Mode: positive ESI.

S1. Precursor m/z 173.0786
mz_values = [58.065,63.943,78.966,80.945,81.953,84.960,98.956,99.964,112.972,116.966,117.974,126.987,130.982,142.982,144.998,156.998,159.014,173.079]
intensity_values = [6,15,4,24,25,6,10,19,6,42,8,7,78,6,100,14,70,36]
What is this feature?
Ion formula probably C6H14NaO4+. Much of the strong signal is not assigned to this ion. Retention 31.2 min.

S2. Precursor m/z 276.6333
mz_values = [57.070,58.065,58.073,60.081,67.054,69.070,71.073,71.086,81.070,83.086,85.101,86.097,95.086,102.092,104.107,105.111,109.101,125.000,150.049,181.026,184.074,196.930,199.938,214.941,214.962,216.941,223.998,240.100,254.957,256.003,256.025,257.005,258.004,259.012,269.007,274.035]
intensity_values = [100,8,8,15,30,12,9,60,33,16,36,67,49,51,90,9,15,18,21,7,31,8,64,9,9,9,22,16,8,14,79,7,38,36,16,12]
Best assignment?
Unknown. Retention 31.1 min.

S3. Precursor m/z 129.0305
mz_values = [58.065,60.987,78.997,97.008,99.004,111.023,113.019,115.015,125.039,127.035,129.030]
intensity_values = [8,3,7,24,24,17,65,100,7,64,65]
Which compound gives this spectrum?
Reads as magnesium adduct ion (MgC6H5N2+). Estimated probability 0.94. Retention 31.4 min.

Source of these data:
MS platform: Orbitrap ID-X
Preparation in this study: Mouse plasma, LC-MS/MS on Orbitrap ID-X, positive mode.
Run type: pooled QC
Method: positive mode, Orbitrap ID-X
Title: Snake Metabolomics bothrops Daboia
Tags: Snake Metabolomics
Repository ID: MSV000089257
